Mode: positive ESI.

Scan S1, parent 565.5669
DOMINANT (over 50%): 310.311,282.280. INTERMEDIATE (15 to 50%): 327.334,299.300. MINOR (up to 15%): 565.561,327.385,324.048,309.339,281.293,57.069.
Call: The ion is C36H73N2O2+. A better scan would help confirm this. It comes off at 6.5 min.

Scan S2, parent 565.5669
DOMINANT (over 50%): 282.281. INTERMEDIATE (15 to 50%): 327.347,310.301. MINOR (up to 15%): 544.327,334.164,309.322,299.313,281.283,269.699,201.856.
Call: Tentative composition C36H73N2O2+. A better scan would help confirm this. It comes off at 6.9 min.

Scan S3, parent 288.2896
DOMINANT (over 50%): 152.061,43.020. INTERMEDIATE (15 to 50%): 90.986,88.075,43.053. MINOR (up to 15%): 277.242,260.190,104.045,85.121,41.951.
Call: Tentative composition C17H38NO2+. Some main peaks are unassigned, so the spectrum may be mixed. It comes off at 7.1 min.

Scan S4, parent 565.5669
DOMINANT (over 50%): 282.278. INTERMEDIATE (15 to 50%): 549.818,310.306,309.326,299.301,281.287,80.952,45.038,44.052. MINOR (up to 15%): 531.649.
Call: Tentative composition C36H73N2O2+. Some main peaks are unassigned, so the spectrum may be mixed. It comes off at 7.2 min.

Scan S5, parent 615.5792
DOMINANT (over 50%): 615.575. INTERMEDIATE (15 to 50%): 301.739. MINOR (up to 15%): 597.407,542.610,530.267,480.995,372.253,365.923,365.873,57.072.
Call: Tentative composition C38H76N2NaO2+. This ion alone may not settle the call. It comes off at 7.4 min.

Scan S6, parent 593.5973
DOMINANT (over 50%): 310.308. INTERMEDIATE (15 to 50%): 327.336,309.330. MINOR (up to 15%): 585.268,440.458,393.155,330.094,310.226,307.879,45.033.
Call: Tentative composition C38H77N2O2+. A better scan would help confirm this. It comes off at 7.4 min.

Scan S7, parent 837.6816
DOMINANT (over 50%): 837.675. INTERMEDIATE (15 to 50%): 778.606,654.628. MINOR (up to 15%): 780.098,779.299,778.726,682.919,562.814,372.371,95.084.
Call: Tentative composition C47H95N2NaO6P+. (p = 0.60). It comes off at 7.4 min.
Fragment ions: 837.675 C47H95N2NaO6P+ precursor | 778.606 C44H86NNaO6P+ (loss of C3H9N)

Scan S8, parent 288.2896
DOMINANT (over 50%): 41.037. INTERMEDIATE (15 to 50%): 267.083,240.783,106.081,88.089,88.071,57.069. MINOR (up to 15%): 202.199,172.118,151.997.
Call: Tentative composition C17H38NO2+. Some main peaks are unassigned, so the spectrum may be mixed. It comes off at 7.4 min.

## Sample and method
Organism: Rattus norvegicus
Study design: Rats were fed diets differing in starch type (control amylopectin starch, high-amylose resistant starch, whole grain waxy flour, whole grain high-amylose flour). Plasma metabolites, especially indoles and bile salts that gut microbiota may modify, were profiled by mass spectrometry.
Material: plasma
Treatment: resistant starch (high-amylose starch)
Group: pooled sample per diet group
Method: lipidomics CSH MS/MS positive
Dataset: Metabolomics Workbench ST000343 - GNPS - Modification of metabolites by gut microbiota in response to diet
